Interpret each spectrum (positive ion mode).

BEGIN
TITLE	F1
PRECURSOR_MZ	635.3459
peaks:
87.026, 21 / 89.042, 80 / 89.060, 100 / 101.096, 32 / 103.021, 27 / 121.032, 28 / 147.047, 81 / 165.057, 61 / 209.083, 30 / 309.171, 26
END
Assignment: Fragments with one fitting formula: 89.060 C4H9O2+. Often a marker: 89.060 (polyethylene glycol unit); isomers are possible. Retention 881 s.

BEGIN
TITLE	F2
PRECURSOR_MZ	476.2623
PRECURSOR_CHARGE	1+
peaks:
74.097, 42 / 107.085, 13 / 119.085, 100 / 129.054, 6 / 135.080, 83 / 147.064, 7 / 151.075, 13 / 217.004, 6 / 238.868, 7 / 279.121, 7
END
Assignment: Tentative composition C26H38NO7+. (p = 0.61). Retention 881 s.
Peaks:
107.085 = C8H11+
119.085 = C9H11+
129.054 = C6H9O3+
135.080 = C9H11O+
147.064 = C6H11O4+
151.075 = C9H11O2+
279.121 = C15H19O5+

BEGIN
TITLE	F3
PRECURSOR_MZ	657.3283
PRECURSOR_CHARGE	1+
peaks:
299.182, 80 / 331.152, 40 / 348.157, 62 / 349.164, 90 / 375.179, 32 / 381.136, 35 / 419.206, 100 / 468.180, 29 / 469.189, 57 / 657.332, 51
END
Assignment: Tentative formulas, best first: C40H46N2NaO5+ (93% of fragment height). Retention 882 s.

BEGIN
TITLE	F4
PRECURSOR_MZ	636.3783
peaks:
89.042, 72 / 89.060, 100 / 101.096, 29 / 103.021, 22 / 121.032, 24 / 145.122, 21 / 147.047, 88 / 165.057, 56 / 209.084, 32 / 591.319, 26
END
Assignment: Fragments with one fitting formula: 101.096 C6H13O+, 89.060 C4H9O2+. Often a marker: 89.060 (polyethylene glycol unit); isomers are possible. Retention 882 s.

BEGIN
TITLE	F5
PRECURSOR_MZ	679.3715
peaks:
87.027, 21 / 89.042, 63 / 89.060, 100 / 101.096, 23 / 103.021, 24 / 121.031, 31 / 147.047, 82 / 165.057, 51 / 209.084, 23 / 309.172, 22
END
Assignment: Fragments with one fitting formula: 101.096 C6H13O+, 89.060 C4H9O2+. Often a marker: 89.060 (polyethylene glycol unit); isomers are possible. Retention 884 s.

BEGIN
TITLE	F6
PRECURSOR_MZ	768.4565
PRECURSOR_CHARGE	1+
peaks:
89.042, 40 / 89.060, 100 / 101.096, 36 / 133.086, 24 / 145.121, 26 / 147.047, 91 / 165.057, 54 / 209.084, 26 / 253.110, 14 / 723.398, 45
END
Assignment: Mass differences fit C2H7N to 723.398. Fragments with one fitting formula: 101.096 C6H13O+, 89.060 C4H9O2+. Often a marker: 89.060 (polyethylene glycol unit); isomers are possible. Retention 888 s.

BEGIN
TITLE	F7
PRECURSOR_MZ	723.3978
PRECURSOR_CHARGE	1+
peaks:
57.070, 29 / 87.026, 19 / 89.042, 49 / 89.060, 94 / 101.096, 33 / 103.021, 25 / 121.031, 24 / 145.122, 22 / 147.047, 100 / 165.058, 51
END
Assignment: Fragments with one fitting formula: 89.060 C4H9O2+, 57.070 C4H9+. Often a marker: 89.060 (polyethylene glycol unit); isomers are possible. Retention 890 s.

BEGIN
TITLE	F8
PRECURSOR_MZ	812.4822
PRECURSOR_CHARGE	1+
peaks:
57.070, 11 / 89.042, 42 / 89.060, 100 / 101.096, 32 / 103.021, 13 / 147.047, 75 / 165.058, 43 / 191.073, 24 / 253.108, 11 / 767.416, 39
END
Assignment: Fragments with one fitting formula: 101.096 C6H13O+, 89.060 C4H9O2+, 57.070 C4H9+. Often a marker: 89.060 (polyethylene glycol unit); isomers are possible. Retention 892 s.

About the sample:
Organism: Postechiella marina
Mass spectrometer: Q Exactive Plus
Preparation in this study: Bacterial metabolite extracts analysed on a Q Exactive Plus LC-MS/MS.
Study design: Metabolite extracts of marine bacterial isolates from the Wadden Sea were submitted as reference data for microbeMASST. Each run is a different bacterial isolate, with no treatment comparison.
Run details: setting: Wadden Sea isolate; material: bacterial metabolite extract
Study: microbeMASST submission MPI Bremen
